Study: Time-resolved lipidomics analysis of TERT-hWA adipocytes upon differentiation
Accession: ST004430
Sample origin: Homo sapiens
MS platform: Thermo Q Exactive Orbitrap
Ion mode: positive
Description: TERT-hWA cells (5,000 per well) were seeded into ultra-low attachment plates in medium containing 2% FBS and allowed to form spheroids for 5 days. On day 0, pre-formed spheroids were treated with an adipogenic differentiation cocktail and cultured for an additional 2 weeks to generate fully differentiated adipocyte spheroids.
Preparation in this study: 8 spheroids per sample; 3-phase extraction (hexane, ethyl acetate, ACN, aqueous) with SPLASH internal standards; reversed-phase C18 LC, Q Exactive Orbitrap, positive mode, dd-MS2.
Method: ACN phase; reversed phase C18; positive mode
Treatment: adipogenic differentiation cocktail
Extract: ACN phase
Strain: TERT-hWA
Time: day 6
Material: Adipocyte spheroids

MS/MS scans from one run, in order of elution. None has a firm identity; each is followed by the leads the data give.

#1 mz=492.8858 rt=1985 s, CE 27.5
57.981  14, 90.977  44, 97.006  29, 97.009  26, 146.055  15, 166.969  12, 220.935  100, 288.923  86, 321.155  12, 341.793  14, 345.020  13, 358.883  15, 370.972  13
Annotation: Likely inorganic or metal-containing ion.

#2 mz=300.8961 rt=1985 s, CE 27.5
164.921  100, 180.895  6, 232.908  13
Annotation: Likely inorganic or metal-containing ion.

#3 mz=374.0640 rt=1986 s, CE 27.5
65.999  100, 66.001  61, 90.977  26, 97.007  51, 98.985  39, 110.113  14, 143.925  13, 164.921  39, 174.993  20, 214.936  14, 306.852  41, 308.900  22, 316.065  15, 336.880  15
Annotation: Likely inorganic or metal-containing ion. A better scan would help confirm this.

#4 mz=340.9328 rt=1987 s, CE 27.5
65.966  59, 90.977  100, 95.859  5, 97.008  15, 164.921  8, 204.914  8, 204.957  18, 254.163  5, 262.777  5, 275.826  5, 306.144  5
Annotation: Likely inorganic or metal-containing ion.

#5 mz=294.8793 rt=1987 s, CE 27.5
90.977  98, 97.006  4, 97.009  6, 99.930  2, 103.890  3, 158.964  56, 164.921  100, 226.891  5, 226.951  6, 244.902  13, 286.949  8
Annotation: Likely inorganic or metal-containing ion. The spectrum may be mixed.

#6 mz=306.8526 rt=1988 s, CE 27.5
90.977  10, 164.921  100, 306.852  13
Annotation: Likely inorganic or metal-containing ion.

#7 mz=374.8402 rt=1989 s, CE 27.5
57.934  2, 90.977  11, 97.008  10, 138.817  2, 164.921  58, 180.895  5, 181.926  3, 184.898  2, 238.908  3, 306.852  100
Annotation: Likely inorganic or metal-containing ion.

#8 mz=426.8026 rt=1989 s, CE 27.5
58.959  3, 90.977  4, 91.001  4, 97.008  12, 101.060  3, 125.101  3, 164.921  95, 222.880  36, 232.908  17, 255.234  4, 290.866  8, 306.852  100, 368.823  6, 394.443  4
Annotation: Likely inorganic or metal-containing ion.

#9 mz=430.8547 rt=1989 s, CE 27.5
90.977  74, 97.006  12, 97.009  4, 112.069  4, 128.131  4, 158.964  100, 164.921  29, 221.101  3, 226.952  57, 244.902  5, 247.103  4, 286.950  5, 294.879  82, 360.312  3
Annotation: Likely inorganic or metal-containing ion. The spectrum may be mixed.

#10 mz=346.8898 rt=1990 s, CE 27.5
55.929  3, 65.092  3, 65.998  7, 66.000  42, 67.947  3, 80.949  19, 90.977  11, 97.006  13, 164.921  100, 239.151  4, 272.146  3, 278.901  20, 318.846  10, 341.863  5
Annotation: Likely inorganic or metal-containing ion.

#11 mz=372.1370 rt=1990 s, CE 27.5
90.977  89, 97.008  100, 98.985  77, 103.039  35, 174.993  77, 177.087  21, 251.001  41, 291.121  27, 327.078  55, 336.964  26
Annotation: Neutral losses: C2H7N to 327.078. Low-mass fragments fit 103.039 C4H7O3+. The spectrum may be mixed.

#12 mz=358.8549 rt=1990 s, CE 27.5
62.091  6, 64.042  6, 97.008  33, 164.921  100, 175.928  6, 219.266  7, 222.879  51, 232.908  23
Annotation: Likely inorganic or metal-containing ion.

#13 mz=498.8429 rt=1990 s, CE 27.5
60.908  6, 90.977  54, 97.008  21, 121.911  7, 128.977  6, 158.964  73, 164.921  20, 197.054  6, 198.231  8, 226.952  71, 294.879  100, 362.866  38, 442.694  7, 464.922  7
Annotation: Likely inorganic or metal-containing ion. The spectrum may be mixed.

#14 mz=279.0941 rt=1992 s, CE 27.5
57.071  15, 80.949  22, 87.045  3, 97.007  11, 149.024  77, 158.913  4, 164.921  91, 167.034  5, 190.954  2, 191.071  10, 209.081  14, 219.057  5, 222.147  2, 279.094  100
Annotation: Ion formula probably C18H16OP+. Much of the strong signal is not assigned to this ion. The spectrum may be mixed.

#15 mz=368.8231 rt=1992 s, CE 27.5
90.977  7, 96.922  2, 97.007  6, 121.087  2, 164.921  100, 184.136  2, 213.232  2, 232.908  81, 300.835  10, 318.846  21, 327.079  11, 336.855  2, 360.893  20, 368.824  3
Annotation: Likely inorganic or metal-containing ion. The spectrum may be mixed.

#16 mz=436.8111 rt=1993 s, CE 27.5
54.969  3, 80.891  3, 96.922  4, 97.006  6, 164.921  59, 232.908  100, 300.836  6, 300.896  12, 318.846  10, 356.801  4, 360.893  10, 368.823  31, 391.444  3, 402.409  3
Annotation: Likely inorganic or metal-containing ion. The spectrum may be mixed.

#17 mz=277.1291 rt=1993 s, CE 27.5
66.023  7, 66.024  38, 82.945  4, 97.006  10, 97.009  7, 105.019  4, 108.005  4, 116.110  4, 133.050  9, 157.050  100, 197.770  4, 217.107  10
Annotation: Likely Triethyl citrate, CCOC(=O)CC(O)(CC(=O)OCC)C(=O)OCC (C12H20O7, [M+H]+). Class: Carboxylic acids and derivatives.
Peak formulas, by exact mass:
- 133.050 C5H9O4+ (loss of C7H12O3)
- 157.050 C7H9O4+ (loss of C5H12O3)
- 217.107 C10H17O5+ (loss of C2H4O2)
Ranked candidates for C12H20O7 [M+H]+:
- Triethyl citrate, CCOC(=O)CC(O)(CC(=O)OCC)C(=O)OCC 82%
- other 18%

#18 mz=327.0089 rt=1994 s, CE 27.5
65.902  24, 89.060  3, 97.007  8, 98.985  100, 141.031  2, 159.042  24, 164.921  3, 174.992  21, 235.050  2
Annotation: Ion formula probably C9H19Cl3O4P+.

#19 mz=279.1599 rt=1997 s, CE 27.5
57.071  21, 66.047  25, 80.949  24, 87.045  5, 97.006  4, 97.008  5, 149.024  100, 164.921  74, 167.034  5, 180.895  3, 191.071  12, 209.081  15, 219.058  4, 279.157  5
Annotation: Ion formula probably C16H23O4+. Class: Benzene and substituted derivatives. A better scan would help confirm this. The spectrum may be mixed.
Peak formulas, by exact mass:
- 57.071 C4H9+
- 87.045 C4H7O2+ (loss of C12H16O2)
- 149.024 C8H5O3+ (loss of C8H18O)
- 167.034 C8H7O4+ (loss of C8H16)
- 191.071 C11H11O3+ (loss of C5H12O)
- 209.081 C11H13O4+ (loss of C5H10)
- 279.157 C16H23O4+ (precursor)
Ranked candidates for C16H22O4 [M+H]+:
- Diisobutyl phthalate, CC(C)COC(=O)c1ccccc1C(=O)OCC(C)C 7%
- O=C1CCC2(CC1)OOC1(O2)C2CC3CC(C2)CC1C3 3%
- other 90%

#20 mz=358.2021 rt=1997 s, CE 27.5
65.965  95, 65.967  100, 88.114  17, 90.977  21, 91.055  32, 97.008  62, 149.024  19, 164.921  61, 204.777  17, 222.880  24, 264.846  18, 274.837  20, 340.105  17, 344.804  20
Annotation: Ion formula probably C21H28NO4+. A better scan would help confirm this. Much of the strong signal is not assigned to this ion.

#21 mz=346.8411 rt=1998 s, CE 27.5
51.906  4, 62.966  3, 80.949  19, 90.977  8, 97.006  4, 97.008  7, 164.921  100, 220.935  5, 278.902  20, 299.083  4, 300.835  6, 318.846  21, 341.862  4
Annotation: Likely inorganic or metal-containing ion. The spectrum may be mixed.

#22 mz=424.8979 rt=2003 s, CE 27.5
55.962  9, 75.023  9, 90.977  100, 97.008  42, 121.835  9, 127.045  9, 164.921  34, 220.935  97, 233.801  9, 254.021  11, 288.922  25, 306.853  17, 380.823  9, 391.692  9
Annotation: Likely inorganic or metal-containing ion. A better scan would help confirm this.

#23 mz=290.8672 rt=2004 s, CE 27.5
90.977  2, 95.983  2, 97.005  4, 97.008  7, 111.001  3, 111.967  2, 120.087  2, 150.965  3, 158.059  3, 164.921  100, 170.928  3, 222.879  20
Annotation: Likely inorganic or metal-containing ion.

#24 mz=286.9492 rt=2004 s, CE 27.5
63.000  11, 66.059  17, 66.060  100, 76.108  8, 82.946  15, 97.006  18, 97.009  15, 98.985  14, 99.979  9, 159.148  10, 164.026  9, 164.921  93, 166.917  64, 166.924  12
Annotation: Likely inorganic or metal-containing ion. A better scan would help confirm this. The spectrum may be mixed.

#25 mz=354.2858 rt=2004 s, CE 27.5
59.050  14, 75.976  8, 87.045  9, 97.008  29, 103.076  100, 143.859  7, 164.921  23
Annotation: Low-mass fragments fit 103.076 C5H11O2+, 87.045 C4H7O2+.

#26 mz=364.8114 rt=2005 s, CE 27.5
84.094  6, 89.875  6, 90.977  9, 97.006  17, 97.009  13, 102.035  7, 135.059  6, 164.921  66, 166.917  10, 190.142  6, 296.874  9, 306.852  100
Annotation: Likely inorganic or metal-containing ion.

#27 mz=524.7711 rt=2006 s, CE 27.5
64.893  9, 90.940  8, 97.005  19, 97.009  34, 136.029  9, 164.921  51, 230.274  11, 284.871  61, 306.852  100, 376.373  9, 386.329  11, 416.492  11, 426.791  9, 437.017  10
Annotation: Likely inorganic or metal-containing ion.

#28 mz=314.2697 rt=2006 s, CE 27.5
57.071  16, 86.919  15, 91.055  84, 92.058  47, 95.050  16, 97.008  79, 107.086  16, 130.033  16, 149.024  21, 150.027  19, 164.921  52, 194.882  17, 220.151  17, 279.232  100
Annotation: A weak lead: FA 18:2;O, C18H32O3, [M+NH4]+. Much of the strong signal is not assigned to this ion. The spectrum may be mixed.

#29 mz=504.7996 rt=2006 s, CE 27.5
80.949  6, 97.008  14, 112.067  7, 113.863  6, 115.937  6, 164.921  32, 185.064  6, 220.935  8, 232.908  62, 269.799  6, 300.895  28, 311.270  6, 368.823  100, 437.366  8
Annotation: Likely inorganic or metal-containing ion. The spectrum may be mixed.
